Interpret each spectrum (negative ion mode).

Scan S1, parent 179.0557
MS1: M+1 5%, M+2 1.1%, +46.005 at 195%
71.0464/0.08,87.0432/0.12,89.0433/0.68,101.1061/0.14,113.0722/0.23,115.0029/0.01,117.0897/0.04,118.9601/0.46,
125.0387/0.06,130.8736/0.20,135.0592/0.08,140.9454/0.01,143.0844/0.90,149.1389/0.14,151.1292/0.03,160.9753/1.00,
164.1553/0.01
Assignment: Best ion formula, uncertain: C6H11O6-. This scan alone may not settle the call. Much of the strong signal is not assigned to this ion. Observed at 15.0 min. CE 35.

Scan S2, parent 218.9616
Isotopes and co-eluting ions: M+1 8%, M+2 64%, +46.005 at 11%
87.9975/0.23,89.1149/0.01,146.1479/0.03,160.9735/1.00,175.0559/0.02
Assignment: Best ion formula, uncertain: C8H5Cl2O3-. This scan alone may not settle the call. Much of the strong signal is not assigned to this ion. Observed at 15.0 min. CE 35.

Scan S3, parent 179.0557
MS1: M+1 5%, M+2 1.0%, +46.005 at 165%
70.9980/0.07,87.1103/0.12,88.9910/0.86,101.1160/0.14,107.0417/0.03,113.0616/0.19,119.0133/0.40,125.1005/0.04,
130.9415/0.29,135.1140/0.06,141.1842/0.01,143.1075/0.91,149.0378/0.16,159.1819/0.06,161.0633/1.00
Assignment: Best ion formula, uncertain: C6H11O6-. This scan alone may not settle the call. Much of the strong signal is not assigned to this ion. Observed at 15.1 min. CE 35.

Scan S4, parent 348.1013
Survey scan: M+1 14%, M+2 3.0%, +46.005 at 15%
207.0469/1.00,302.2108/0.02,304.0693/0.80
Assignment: [M-H]- of C16H19N3O4S; a weak lead is Ampicillin, CC1(C)SC2C(NC(=O)C(N)c3ccccc3)C(=O)N2C1C(=O)O or something close to it. This scan alone may not settle the call. Observed at 15.1 min. CE 35.
Possible structures for C16H19N3O4S [M-H]- (probability): 54% Ampicillin, CC1(C)SC2C(NC(=O)C(N)c3ccccc3)C(=O)N2C1C(=O)O; 3% Penicillin T, CC1(C)SC2C(NC(=O)Cc3ccc(N)cc3)C(=O)N2C1C(=O)O; 43% not listed

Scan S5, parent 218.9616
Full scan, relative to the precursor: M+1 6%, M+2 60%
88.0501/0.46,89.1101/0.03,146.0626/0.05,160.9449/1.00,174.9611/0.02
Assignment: Best ion formula, uncertain: C8H5Cl2O3-. This scan alone may not settle the call. Much of the strong signal is not assigned to this ion. Observed at 15.1 min. CE 35.

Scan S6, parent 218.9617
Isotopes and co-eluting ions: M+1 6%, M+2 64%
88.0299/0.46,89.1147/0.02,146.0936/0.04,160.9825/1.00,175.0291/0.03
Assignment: Best ion formula, uncertain: C8H5Cl2O3-. This scan alone may not settle the call. Much of the strong signal is not assigned to this ion. Observed at 15.1 min. CE 35.

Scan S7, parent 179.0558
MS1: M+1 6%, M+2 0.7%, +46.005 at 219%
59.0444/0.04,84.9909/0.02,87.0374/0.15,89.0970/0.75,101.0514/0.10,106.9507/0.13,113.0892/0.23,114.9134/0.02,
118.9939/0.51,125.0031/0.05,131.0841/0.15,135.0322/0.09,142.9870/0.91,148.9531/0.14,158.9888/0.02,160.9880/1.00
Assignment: Best ion formula, uncertain: C6H11O6-. This scan alone may not settle the call. Much of the strong signal is not assigned to this ion. Observed at 15.1 min. CE 35.

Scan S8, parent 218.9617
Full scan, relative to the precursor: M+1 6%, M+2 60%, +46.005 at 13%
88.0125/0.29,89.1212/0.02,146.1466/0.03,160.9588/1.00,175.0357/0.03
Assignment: The ion is C8H5Cl2O3-. This scan alone may not settle the call. Much of the strong signal is not assigned to this ion. Observed at 15.1 min. CE 35.

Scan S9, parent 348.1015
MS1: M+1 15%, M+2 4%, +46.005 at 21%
207.0555/1.00 <C13H7N2O->,302.0991/0.01,304.0782/0.82 <C14H14N3O3S- (loss of C2H4O)>
Assignment: [M-H]- of C16H19N3O4S; a weak lead is Ampicillin, CC1(C)SC2C(NC(=O)C(N)c3ccccc3)C(=O)N2C1C(=O)O or something close to it. Observed at 15.1 min. CE 35.
Possible structures for C16H19N3O4S [M-H]- (probability): 32% Ampicillin, CC1(C)SC2C(NC(=O)C(N)c3ccccc3)C(=O)N2C1C(=O)O; 5% Penicillin T, CC1(C)SC2C(NC(=O)Cc3ccc(N)cc3)C(=O)N2C1C(=O)O; 63% not listed

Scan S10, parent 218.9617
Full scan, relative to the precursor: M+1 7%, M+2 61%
88.0804/0.04,160.9559/1.00 <C6H3Cl2O- (loss of C2H2O2)>,174.9960/0.03
Assignment: Ion C8H5Cl2O3-, likely [M-H]- of C8H6Cl2O3; structure open. Observed at 15.2 min. CE 35.
Possible structures for C8H6Cl2O3 [M-H]- (probability): 32% 2,4-Dichlorophenoxyacetic acid, O=C(O)COc1ccc(Cl)cc1Cl; 12% 3,4-dichlorophenoxyacetic acid, O=C(O)COc1ccc(Cl)c(Cl)c1; 56% not listed

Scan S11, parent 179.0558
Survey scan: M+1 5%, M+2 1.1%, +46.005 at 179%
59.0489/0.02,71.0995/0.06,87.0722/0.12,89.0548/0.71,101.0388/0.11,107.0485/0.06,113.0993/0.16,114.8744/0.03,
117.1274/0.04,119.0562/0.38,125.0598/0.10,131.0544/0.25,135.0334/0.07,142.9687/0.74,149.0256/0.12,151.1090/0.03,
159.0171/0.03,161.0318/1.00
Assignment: Best ion formula, uncertain: C6H11O6-. This scan alone may not settle the call. Much of the strong signal is not assigned to this ion. Observed at 15.2 min. CE 35.

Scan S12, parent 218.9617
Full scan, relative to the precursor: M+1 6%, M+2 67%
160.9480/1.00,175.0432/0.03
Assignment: Tentatively 2,4-Dichlorophenoxyacetic acid, O=C(O)COc1ccc(Cl)cc1Cl (C8H6Cl2O3, [M-H]-). Much of the strong signal is not assigned to this ion. Observed at 15.3 min. CE 35.

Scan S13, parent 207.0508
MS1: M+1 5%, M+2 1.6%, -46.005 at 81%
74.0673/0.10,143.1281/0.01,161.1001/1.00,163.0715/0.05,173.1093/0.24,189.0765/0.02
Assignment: Best ion formula, uncertain: C7H11O7-. This ion alone may not settle the call. Much of the strong signal is not assigned to this ion. Observed at 15.9 min. CE 35.

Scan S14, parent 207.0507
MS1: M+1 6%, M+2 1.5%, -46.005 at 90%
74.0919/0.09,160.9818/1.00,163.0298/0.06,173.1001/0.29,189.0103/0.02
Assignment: Best ion formula, uncertain: C7H11O7-. This ion alone may not settle the call. Much of the strong signal is not assigned to this ion. Observed at 16.0 min. CE 35.

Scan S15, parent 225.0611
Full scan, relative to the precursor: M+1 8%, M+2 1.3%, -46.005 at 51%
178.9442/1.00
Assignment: Best ion formula, uncertain: C7H13O8-. This scan alone may not settle the call. Much of the strong signal is not assigned to this ion. Observed at 16.0 min. CE 35.

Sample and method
Listed for the study as a whole: Jatropha curcas, blank sample
Acquired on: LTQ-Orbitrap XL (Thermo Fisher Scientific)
Sample metadata: organism: Jatropha curcas; dev stage: stage 3; isolate: KDRI2022_SE15_JC0003
Title: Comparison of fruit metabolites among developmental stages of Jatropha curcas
